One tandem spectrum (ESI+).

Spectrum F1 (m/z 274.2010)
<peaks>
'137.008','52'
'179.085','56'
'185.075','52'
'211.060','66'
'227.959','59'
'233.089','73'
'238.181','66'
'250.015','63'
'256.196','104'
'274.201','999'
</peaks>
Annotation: Tentative composition C14H28NO4+. A better scan would help confirm this. Retention time: 75 s.

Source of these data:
Species: Homo sapiens
Instrument: maXis
Preparation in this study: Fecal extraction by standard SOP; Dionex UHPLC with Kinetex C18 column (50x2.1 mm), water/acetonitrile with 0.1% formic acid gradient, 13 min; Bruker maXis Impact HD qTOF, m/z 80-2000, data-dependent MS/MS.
Sample: material: feces
Project: Danone fermentation study
